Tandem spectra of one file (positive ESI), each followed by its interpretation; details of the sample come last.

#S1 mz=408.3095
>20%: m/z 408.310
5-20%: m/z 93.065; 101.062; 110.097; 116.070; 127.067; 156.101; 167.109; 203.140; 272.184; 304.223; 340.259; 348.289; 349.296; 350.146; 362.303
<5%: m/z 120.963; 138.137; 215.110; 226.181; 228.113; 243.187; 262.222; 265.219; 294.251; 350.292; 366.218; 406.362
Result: Ion formula probably C24H42NO4+. Retention 5.4 min.

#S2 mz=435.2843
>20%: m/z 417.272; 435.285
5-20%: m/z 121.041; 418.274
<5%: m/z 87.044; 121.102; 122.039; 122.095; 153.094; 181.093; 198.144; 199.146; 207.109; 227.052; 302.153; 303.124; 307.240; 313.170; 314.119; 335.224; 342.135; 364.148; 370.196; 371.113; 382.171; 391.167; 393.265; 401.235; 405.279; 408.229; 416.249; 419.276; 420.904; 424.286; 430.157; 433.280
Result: Ion formula probably C24H39N2O5+. This scan alone may not settle the call. Retention 5.4 min.
Peaks:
- 87.044 C4H7O2+
- 121.041 C6H5N2O+
- 121.102 C9H13+
- 199.146 C10H19N2O2+
- 307.240 C18H31N2O2+
- 335.224 C20H31O4+
- 393.265 C23H37O5+ (loss of CH2N2)
- 405.279 C23H37N2O4+ (loss of CH2O)
- 417.272 C24H37N2O4+ (loss of H2O)
- 435.285 precursor

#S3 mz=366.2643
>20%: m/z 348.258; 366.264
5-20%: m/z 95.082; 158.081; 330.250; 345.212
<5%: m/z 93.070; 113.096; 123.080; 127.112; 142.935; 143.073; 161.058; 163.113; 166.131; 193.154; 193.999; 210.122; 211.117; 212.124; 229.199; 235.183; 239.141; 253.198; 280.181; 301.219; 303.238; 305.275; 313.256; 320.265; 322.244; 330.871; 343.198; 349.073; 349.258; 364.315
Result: Ion formula probably C21H36NO4+. Retention 5.6 min.

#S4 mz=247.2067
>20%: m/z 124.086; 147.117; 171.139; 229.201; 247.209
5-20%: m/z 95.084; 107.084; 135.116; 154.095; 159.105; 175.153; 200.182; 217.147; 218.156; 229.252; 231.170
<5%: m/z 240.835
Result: By mass alone: 147.117 C11H15+. No confident formula. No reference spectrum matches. Retention 5.6 min.

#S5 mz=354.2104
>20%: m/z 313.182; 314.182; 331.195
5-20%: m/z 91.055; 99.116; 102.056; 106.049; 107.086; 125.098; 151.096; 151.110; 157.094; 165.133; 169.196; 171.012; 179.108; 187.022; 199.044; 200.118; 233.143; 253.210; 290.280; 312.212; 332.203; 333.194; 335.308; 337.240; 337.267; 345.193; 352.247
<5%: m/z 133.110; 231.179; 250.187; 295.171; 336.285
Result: By mass alone: 169.196 C12H25+, 107.086 C8H11+, 106.049 C3H8NO3+, 102.056 C4H8NO2+, 99.116 C7H15+, 91.055 C7H7+. No confident formula. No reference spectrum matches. Retention 5.6 min.

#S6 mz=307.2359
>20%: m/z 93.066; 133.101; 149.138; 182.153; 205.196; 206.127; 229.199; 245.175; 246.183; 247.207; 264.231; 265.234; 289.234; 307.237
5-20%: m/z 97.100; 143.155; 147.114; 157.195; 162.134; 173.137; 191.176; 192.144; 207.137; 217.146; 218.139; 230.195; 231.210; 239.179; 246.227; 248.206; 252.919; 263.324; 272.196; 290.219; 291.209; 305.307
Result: Precursor loses HNCO to 264.231. By mass alone: 157.195 C11H25+, 143.155 C8H19N2+, 97.100 C7H13+. No confident formula. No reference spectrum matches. Retention 5.7 min.

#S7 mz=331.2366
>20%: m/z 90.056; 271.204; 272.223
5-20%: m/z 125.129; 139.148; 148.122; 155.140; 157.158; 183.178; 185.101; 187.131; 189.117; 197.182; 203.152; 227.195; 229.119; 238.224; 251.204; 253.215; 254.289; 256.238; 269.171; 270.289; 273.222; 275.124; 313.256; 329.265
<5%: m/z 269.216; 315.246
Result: By mass alone: 139.148 C10H19+, 90.056 C3H8NO2+. No confident formula. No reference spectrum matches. Retention 5.7 min.

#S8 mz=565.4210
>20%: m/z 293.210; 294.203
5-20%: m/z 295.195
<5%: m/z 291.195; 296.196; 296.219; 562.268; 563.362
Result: [2M+Na]+ of C15H29NO3; a weak lead is 2-(dodecanoylamino)propanoic acid, CCCCCCCCCCCC(=O)NC(C)C(=O)O or something close to it. Likely class: Carboxylic acids and derivatives. This ion alone may not settle the call. Retention 5.8 min.
Peaks:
- 294.203 C15H29NNaO3+

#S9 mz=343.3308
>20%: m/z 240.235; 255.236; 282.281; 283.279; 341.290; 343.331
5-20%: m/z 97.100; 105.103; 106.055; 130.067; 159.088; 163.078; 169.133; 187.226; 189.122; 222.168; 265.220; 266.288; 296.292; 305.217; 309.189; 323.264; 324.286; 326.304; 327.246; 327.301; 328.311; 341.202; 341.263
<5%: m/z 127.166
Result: Composition C20H43N2O2+; not identified further. Some main peaks are unassigned, so the spectrum may be mixed. Retention 5.8 min.

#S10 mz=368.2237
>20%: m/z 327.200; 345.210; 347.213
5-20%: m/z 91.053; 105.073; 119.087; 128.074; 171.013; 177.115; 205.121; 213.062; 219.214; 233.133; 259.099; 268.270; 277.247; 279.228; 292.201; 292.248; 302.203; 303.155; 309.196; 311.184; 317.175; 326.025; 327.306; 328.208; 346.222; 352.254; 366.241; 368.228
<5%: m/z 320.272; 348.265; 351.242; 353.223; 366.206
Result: Ion formula probably C18H35NNaO3S+. This ion alone may not settle the call. Some main peaks are unassigned, so the spectrum may be mixed. Retention 5.9 min.

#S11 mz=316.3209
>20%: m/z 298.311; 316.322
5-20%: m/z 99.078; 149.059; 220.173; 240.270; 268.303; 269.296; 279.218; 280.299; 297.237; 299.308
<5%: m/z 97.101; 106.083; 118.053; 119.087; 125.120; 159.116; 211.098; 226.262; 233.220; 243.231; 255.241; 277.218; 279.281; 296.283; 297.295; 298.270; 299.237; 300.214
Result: Likely formula C19H41NO2 ([M+H]+, ion C19H42NO2+). Retention 5.9 min.
Peaks:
- 97.101 C7H13+
- 240.270 C16H34N+ (loss of C3H8O2)
- 280.299 C19H38N+ (loss of 2 H2O)
- 298.311 C19H40NO+ (loss of H2O)
- 316.322 precursor

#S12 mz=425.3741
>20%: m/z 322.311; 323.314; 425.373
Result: [M+H]+ of C25H48N2O3; a weak lead is CCCCCCCCC=CCCCCCCCC(=O)NCCC[N+](C)(C)CC(=O)[O-] or something close to it. Retention 6.0 min.
Peaks:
- 322.311 C21H40NO+
- 425.373 precursor
Chance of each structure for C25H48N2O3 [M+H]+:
- 69% CCCCCCCCC=CCCCCCCCC(=O)NCCC[N+](C)(C)CC(=O)[O-]
- 31% other

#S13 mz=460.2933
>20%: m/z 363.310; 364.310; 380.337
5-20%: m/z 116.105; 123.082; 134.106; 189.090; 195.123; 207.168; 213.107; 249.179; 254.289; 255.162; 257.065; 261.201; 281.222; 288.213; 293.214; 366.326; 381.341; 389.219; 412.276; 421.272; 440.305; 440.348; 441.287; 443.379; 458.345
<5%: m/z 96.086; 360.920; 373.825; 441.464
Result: [M+NH4]+ of C20H42O8S; a weak lead is CCCCCCCCCCCCOCCOCCOCCOCCOS(=O)(=O)O or something close to it. This scan alone may not settle the call. Retention 6.0 min.
Peaks:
- 123.082 C8H11O+
- 195.123 C8H19O5+
- 293.214 C15H33O3S+
- 363.310 C20H43O5+ (loss of H3NO3S)
- 412.276 C19H42NO6S+ (loss of CH4O2)
Chance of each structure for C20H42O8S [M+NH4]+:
- 59% CCCCCCCCCCCCOCCOCCOCCOCCOS(=O)(=O)O
- 41% other

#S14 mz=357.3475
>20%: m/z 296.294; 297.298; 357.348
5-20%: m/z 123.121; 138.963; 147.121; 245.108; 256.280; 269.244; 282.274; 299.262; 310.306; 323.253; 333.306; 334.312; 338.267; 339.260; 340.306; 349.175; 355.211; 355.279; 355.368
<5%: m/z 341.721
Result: Ion formula probably C21H45N2O2+. Some main peaks are unassigned, so the spectrum may be mixed. Retention 6.0 min.

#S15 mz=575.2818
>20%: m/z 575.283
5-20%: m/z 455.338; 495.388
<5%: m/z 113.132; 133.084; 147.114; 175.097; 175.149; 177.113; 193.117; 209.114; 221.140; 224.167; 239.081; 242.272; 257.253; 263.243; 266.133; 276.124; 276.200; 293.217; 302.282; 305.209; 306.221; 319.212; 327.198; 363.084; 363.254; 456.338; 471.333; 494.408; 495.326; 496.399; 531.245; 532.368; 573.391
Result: Precursor loses SO3 to 495.326. By mass alone: 113.132 C8H17+. No confident formula. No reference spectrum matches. Retention 6.2 min.

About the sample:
Organism or sample type: Homo sapiens
Mass spectrometer: maXis
Preparation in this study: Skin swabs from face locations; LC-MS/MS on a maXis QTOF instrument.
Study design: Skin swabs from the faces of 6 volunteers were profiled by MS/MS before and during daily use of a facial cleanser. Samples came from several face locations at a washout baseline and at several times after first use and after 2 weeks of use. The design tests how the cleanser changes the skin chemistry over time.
Treatment: Colgate facial cleanser
Material: facial skin swab
Time: day 14, 0 hours after use
Data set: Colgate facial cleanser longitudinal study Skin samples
Keywords: Facial cleanser, skin, temporal
